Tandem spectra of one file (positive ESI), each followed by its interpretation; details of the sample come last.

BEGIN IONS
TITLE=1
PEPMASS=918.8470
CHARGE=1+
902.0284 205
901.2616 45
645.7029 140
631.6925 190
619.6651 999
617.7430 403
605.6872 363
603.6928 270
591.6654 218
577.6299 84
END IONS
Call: Ion formula probably C58H112NO6+. tR 1749 s.

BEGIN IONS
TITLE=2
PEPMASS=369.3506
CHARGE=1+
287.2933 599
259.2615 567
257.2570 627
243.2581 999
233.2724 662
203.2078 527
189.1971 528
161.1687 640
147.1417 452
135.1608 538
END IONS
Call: Ion formula probably C27H45+. A better scan would help confirm this. Much of the strong signal is not assigned to this ion. tR 1753 s.

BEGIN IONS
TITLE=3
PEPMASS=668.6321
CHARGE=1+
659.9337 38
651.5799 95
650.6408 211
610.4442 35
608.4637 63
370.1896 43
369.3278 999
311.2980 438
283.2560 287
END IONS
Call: Ion formula probably C45H82NO2+. A better scan would help confirm this. Much of the strong signal is not assigned to this ion. tR 1759 s.

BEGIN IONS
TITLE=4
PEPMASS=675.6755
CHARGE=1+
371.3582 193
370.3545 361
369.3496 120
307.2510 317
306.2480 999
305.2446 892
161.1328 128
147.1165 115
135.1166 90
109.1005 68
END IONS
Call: Fragments with one fitting formula: 161.1328 C12H17+, 147.1165 C11H15+, 135.1166 C10H15+, 109.1005 C8H13+. tR 1759 s.

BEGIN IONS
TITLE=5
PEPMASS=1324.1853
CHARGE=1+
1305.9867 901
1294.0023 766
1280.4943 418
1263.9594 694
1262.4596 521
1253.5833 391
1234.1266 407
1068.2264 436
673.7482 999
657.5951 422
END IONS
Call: Ion formula probably C90H156NaO4+. Another ion of the same compound would help confirm this. tR 1762 s.

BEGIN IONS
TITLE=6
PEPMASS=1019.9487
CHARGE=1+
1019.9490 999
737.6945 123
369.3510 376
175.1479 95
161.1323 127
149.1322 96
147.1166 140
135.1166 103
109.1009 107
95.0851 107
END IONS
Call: Ion C72H123O2+, likely [M+H]+ of C72H122O2; structure open. A better scan would help confirm this. Confidence 0.71. tR 1762 s.
Chance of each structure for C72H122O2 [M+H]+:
  CC(C)CCCC(C)C1CCC2C3CC=C4CC(CCCCCCCCC=CCCCCCCCC(=O)OC5CCC6(C)C(=CCC7C6CCC6(C)C(C(C)CCCC(C)C)CCC76)C5)CCC4(C)C3CCC12C, p=25%
  not listed, p=75%
Annotated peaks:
  m/z 1019.9490 C72H123O2+ (precursor)
  m/z 737.6945 C54H89+
  m/z 369.3510 C27H45+
  m/z 175.1479 C13H19+
  m/z 161.1323 C12H17+
  m/z 149.1322 C11H17+
  m/z 147.1166 C11H15+
  m/z 135.1166 C10H15+
  m/z 109.1009 C8H13+
  m/z 95.0851 C7H11+

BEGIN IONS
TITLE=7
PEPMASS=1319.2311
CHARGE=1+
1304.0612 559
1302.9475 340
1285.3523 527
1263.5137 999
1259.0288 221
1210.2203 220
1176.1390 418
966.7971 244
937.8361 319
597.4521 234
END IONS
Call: Ion formula C90H160NO4+; adduct and structure open. Another ion of the same compound would help confirm this. Much of the strong signal is not assigned to this ion. tR 1763 s.

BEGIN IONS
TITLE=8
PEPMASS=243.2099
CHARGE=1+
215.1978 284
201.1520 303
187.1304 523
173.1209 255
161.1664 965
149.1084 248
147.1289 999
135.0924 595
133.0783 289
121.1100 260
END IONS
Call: Ion formula C18H27+; adduct and structure open. A better scan would help confirm this. Much of the strong signal is not assigned to this ion. tR 1764 s.

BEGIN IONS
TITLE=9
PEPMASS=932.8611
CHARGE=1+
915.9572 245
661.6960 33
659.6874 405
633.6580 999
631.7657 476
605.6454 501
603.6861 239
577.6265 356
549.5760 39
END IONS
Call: Ion formula probably C59H114NO6+. A better scan would help confirm this. tR 1768 s.

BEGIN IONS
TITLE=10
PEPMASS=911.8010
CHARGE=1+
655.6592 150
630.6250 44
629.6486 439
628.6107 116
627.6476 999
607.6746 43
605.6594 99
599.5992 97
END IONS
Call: Ion formula probably C59H107O6+. A better scan would help confirm this. tR 1772 s.

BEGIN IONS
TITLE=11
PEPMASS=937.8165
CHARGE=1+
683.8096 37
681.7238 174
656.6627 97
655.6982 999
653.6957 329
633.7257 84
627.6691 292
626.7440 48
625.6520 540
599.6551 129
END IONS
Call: Ion formula C59H110NaO6+; adduct and structure open. A better scan would help confirm this. tR 1773 s.

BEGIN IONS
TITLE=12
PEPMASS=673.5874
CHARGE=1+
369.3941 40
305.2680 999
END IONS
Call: Ion formula C45H78NaO2+; adduct and structure open. A better scan would help confirm this. Much of the strong signal is not assigned to this ion. tR 1775 s.

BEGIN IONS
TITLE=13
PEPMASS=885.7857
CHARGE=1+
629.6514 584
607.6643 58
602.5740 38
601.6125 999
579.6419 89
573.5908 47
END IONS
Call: Ion formula C55H106NaO6+; adduct and structure open. A better scan would help confirm this. tR 1776 s.

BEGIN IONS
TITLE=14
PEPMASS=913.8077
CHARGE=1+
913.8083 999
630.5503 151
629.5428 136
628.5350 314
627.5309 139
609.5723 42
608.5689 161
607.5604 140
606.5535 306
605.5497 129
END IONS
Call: Ion formula probably C57H108NaO6+. The selected precursor is its M+2 isotope peak. tR 1776 s.

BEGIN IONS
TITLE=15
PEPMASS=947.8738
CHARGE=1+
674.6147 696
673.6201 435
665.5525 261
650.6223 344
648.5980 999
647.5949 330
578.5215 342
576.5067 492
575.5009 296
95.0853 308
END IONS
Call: Ion formula probably C59H115N2O6+. Another ion of the same compound would help confirm this. Confidence 0.87. tR 1776 s.
Annotated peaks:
  m/z 647.5949 C42H79O4+
  m/z 575.5009 C37H67O4+
  m/z 95.0853 C7H11+

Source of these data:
MS platform: LTQ Velos ETD
Run type: pooled QC
Method: LC-MS/MS lipidomics positive mode
Project: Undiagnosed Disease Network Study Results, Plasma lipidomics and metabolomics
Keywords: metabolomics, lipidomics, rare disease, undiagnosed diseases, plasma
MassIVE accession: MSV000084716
